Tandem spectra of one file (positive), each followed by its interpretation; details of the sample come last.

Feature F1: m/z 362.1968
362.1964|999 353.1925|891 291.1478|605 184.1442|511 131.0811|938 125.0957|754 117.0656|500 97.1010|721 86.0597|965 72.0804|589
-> By mass alone: 131.0811 C5H11N2O2+, 117.0656 C4H9N2O2+, 97.1010 C7H13+, 86.0597 C4H8NO+, 72.0804 C4H10N+. RT 274 s.

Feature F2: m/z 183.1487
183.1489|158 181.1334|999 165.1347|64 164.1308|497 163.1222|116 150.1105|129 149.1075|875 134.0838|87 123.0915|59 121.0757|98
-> Tentative composition C10H19N2O+. This spectrum alone may not be enough to confirm it. RT 419 s.
Fragment ions: 121.0757 = C7H9N2+ (C3H10O lost) | 123.0915 = C7H11N2+ (C3H8O lost) | 149.1075 = C9H13N2+ (CH6O lost) | 164.1308 = C10H16N2+• | 183.1489 = precursor

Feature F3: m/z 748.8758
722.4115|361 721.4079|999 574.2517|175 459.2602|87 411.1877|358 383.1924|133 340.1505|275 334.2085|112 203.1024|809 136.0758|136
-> By mass alone: 136.0758 C8H10NO+. RT 297 s.

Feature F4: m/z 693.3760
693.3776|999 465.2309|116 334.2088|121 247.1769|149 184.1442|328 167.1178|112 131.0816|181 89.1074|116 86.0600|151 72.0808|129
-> Tentative composition C28H53N8O12+. RT 90 s.
Fragment ions: 72.0808 = C4H10N+ | 86.0600 = C4H8NO+ | 89.1074 = C4H13N2+ | 131.0816 = C5H11N2O2+ | 167.1178 = C9H15N2O+ | 184.1442 = C9H18N3O+ | 247.1769 = C10H23N4O3+ | 334.2088 = C13H28N5O5+ | 693.3776 = precursor

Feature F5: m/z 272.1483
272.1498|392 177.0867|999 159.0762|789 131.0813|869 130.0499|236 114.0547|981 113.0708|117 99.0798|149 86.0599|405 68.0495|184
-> Ion formula C13H22NO5+; adduct and structure open. This ion alone may not settle the call. Some main peaks are unassigned, so the spectrum may be mixed. RT 300 s.

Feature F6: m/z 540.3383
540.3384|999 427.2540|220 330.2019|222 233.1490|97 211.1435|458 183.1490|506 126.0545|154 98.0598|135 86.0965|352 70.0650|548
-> [M+H]+ of C26H45N5O7; a weak lead is CCC(C)C(N)C(=O)N1CCCC1C(=O)N1CCCC1C(=O)NC(CC(C)C)C(=O)NC(C(=O)O)C(C)O or something close to it. Class: Polypeptides. RT 270 s.
Possible structures for C26H45N5O7 [M+H]+ (probability): 0.28 CCC(C)C(N)C(=O)N1CCCC1C(=O)N1CCCC1C(=O)NC(CC(C)C)C(=O)NC(C(=O)O)C(C)O | 0.03 CCC(C)C(N)C(=O)N1CCCC1C(=O)N1CCCC1C(=O)NC(C(=O)NC(C(=O)O)C(C)O)C(C)CC (in silico) | 0.03 CC(C)CC(N)C(=O)N1CCCC1C(=O)N1CCCC1C(=O)NC(CC(C)C)C(=O)NC(C(=O)O)C(C)O (in silico) | 0.66 not listed
Fragment ions: 70.0650 = C4H8N+ | 86.0965 = C5H12N+ | 98.0598 = C5H8NO+ | 126.0545 = C6H8NO2+ | 183.1490 = C10H19N2O+ | 211.1435 = C11H19N2O2+ | 233.1490 = C10H21N2O4+ | 330.2019 = C15H28N3O5+ | 427.2540 = C20H35N4O6+ (C6H11NO lost) | 540.3384 = precursor

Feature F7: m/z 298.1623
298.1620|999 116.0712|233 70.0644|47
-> Tentative composition C13H25NNaO5+. This ion alone may not settle the call. RT 427 s.
Fragment ions: 70.0644 = C4H8N+ | 116.0712 = C5H10NO2+ (C8H15NaO3 lost) | 298.1620 = precursor

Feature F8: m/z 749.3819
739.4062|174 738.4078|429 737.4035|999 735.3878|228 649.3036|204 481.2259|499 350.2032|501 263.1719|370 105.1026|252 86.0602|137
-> By mass alone: 105.1026 C4H13N2O+, 86.0602 C4H8NO+. RT 125 s.

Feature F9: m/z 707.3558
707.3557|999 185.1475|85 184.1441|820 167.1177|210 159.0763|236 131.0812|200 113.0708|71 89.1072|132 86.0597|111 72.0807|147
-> Ion C28H51N8O13+, likely [M+H]+ of C28H50N8O13; structure open. This scan alone may not settle the call. RT 83 s.
Fragment ions: 72.0807 = C4H10N+ | 86.0597 = C4H8NO+ | 89.1072 = C4H13N2+ | 113.0708 = C5H9N2O+ | 131.0812 = C5H11N2O2+ | 159.0763 = C6H11N2O3+ | 167.1177 = C9H15N2O+ | 184.1441 = C9H18N3O+ | 707.3557 = precursor

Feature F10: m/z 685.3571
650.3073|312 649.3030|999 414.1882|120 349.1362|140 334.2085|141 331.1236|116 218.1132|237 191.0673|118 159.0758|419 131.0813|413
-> By mass alone: 159.0758 C6H11N2O3+, 131.0813 C5H11N2O2+. RT 303 s.

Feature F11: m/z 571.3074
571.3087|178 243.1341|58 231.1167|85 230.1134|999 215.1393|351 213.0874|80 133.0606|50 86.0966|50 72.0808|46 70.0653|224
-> Ion C25H43N6O9+, likely [M+H]+ of C25H42N6O9; structure open. This scan alone may not settle the call. RT 104 s.
Possible structures for C25H42N6O9 [M+H]+ (probability): 0.40 CCC(C)C(NC(=O)C(N)CCC(=O)O)C(=O)NC(C(=O)N1CCCC1C(=O)NC(CC(N)=O)C(=O)O)C(C)C | 0.60 not listed
Fragment ions: 70.0653 = C4H8N+ | 72.0808 = C4H10N+ | 86.0966 = C5H12N+ | 133.0606 = C4H9N2O3+ | 215.1393 = C10H19N2O3+ | 230.1134 = C9H16N3O4+ | 571.3087 = precursor

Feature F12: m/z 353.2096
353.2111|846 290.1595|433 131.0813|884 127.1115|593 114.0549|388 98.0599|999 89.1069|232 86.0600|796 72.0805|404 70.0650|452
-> By mass alone: 131.0813 C5H11N2O2+, 114.0549 C5H8NO2+, 89.1069 C4H13N2+, 86.0600 C4H8NO+, 72.0805 C4H10N+, 70.0650 C4H8N+. RT 305 s.

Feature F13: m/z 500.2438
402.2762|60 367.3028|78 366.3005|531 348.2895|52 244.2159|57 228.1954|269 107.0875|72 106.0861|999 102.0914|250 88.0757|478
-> By mass alone: 106.0861 C4H12NO2+, 102.0914 C5H12NO+, 88.0757 C4H10NO+. RT 554 s.

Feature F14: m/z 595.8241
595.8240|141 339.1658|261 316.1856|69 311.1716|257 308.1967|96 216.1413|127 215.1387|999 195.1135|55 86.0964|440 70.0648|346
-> By mass alone: 86.0964 C5H12N+, 70.0648 C4H8N+. RT 361 s.

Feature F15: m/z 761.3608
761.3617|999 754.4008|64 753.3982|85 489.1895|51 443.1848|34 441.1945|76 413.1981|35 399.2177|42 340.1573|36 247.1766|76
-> Unassigned. RT 89 s.

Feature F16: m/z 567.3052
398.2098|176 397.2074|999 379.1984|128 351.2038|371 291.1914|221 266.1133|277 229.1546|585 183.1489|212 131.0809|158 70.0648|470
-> By mass alone: 131.0809 C5H11N2O2+, 70.0648 C4H8N+. Formula candidates: C32H43N2O7+, score 0.19. RT 238 s.

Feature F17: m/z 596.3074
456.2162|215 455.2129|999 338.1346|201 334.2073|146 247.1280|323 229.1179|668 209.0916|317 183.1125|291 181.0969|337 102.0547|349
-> By mass alone: 102.0547 C4H8NO2+. RT 231 s.

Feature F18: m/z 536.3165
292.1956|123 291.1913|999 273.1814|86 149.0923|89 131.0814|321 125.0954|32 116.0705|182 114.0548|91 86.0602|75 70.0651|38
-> By mass alone: 131.0814 C5H11N2O2+, 116.0705 C5H10NO2+, 114.0548 C5H8NO2+, 86.0602 C4H8NO+. RT 256 s.

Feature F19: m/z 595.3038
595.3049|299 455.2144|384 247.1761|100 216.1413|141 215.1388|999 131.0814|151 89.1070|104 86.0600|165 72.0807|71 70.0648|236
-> By mass alone: 131.0814 C5H11N2O2+, 89.1070 C4H13N2+, 86.0600 C4H8NO+, 72.0807 C4H10N+, 70.0648 C4H8N+. RT 173 s.

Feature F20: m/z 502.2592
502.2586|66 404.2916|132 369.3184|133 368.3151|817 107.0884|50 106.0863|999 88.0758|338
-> By mass alone: 106.0863 C4H12NO2+, 88.0758 C4H10NO+. RT 588 s.

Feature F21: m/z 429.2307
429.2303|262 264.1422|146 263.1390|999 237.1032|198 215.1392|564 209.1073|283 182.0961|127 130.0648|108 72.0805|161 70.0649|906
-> By mass alone: 130.0648 C9H8N+, 72.0805 C4H10N+, 70.0649 C4H8N+. RT 363 s.

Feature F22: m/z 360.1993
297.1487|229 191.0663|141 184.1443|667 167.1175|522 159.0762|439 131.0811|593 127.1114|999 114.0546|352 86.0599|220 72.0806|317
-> By mass alone: 159.0762 C6H11N2O3+, 131.0811 C5H11N2O2+, 114.0546 C5H8NO2+, 86.0599 C4H8NO+, 72.0806 C4H10N+. RT 363 s.

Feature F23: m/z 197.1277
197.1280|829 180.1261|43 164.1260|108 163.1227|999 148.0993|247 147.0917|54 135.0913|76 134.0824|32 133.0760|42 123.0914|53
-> Ion C10H17N2O2+, likely [M+H]+ of C10H16N2O2; structure open. RT 195 s.

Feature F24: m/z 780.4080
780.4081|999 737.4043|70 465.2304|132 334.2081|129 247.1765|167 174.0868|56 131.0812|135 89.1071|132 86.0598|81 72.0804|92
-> Ion C31H58N9O14+, likely [M+H]+ of C31H57N9O14; structure open. RT 279 s.
Fragment ions: 72.0804 = C4H10N+ | 86.0598 = C4H8NO+ | 89.1071 = C4H13N2+ | 131.0812 = C5H11N2O2+ | 174.0868 = C6H12N3O3+ | 247.1765 = C10H23N4O3+ | 737.4043 = C30H57N8O13+ (HNCO lost) | 780.4081 = precursor

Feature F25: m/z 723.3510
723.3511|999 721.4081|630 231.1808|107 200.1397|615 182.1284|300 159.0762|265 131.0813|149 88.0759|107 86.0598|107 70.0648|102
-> By mass alone: 159.0762 C6H11N2O3+, 131.0813 C5H11N2O2+, 88.0759 C4H10NO+, 86.0598 C4H8NO+, 70.0648 C4H8N+. RT 101 s.

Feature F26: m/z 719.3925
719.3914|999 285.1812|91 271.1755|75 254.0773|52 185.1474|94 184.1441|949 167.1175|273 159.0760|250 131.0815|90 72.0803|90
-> By mass alone: 159.0760 C6H11N2O3+, 131.0815 C5H11N2O2+, 72.0803 C4H10N+. RT 359 s.

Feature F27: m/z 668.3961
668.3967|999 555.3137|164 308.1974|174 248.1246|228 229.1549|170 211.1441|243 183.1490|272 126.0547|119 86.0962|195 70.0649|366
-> [M+H]+ of C31H53N7O9; a weak lead is CCC(C)C(N)C(=O)N1CCCC1C(=O)N1CCCC1C(=O)NC(CC(C)C)C(=O)NC(C(=O)NC(CCC(N)=O)C(=O)O)C(C)O or something close to it. Class: Polypeptides. RT 263 s.
Possible structures for C31H53N7O9 [M+H]+ (probability): 0.19 CCC(C)C(N)C(=O)N1CCCC1C(=O)N1CCCC1C(=O)NC(CC(C)C)C(=O)NC(C(=O)NC(CCC(N)=O)C(=O)O)C(C)O | 0.81 not listed
Fragment ions: 70.0649 = C4H8N+ | 86.0962 = C5H12N+ | 126.0547 = C6H8NO2+ | 183.1490 = C10H19N2O+ | 211.1441 = C11H19N2O2+ | 229.1549 = C11H21N2O3+ | 308.1974 = C16H26N3O3+ | 555.3137 = C25H43N6O8+ (C6H11NO lost) | 668.3967 = precursor

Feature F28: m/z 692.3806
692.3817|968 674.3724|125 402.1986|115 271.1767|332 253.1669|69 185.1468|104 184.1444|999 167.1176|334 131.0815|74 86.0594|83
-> Neutral losses: H2O to 674.3724. By mass alone: 131.0815 C5H11N2O2+, 86.0594 C4H8NO+. Formula candidates: C29H54N7O12+, score 0.13; C41H50N5O5+, score 0.09. RT 106 s.

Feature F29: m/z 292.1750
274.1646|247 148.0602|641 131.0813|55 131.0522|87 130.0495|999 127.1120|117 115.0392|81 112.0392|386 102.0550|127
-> Tentative composition C13H26NO6+. RT 411 s.
Fragment ions: 102.0550 = C4H8NO2+ (C9H18O4 lost) | 112.0392 = C5H6NO2+ (C8H20O4 lost) | 115.0392 = C5H7O3+ (C8H19NO3 lost) | 127.1120 = C8H15O+ (C5H11NO5 lost) | 130.0495 = C5H8NO3+ (C8H18O3 lost) | 148.0602 = C5H10NO4+ (C8H16O2 lost) | 274.1646 = C13H24NO5+ (H2O lost)

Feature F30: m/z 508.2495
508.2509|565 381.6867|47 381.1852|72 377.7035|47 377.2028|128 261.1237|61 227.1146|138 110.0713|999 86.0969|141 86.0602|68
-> Ion C22H34N7O7+, likely [M+H]+ of C22H33N7O7; structure open. This scan alone may not settle the call. RT 97 s.
Possible structures for C22H33N7O7 [M+H]+ (probability): 0.15 CCC(C)C(NC(=O)CNC(=O)C1CCC(=O)N1)C(=O)NC(Cc1cnc[nH]1)C(=O)NC(C)C(=O)O (in silico) | 0.85 not listed
Fragment ions: 86.0602 = C4H8NO+ | 86.0969 = C5H12N+ | 110.0713 = C5H8N3+ | 261.1237 = C14H17N2O3+ | 377.2028 = C15H29N4O7+ (C7H5N3 lost) | 508.2509 = precursor

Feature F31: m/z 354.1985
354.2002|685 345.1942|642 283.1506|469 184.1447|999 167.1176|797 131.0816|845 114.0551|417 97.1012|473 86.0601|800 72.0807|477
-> By mass alone: 114.0551 C5H8NO2+, 97.1012 C7H13+, 86.0601 C4H8NO+, 72.0807 C4H10N+. RT 151 s.

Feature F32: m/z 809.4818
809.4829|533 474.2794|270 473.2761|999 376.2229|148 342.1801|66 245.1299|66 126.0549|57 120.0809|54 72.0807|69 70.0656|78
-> By mass alone: 126.0549 C6H8NO2+, 120.0809 C8H10N+, 72.0807 C4H10N+, 70.0656 C4H8N+. RT 483 s.

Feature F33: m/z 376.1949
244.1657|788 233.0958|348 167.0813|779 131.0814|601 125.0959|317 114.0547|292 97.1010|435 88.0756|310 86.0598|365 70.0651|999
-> By mass alone: 131.0814 C5H11N2O2+, 114.0547 C5H8NO2+, 97.1010 C7H13+, 88.0756 C4H10NO+, 86.0598 C4H8NO+, 70.0651 C4H8N+. RT 262 s.

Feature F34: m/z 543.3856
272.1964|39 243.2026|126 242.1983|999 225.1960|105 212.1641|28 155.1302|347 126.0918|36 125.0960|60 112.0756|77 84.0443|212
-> Tentative composition C26H51N6O6+. RT 540 s.
Possible structures for C13H25N3O3 [2M+H]+ (probability): 0.14 CCCCCC=CC(=O)NCC(C(C)C)[N+]([O-])=NO (in silico) | 0.86 not listed
Fragment ions: 84.0443 = C4H6NO+ | 112.0756 = C6H10NO+ | 125.0960 = C8H13O+ | 225.1960 = C13H25N2O+

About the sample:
Source: Burkholderia cenocepacia
MS platform: impact II
Extract: C18 SPE
Genotype: wild type
Strain: K56-2
Method: positive mode, impact II
Medium: M9 minimal medium
Study: 04142022 B.cenocepacia pigment specific metabolism
Tags: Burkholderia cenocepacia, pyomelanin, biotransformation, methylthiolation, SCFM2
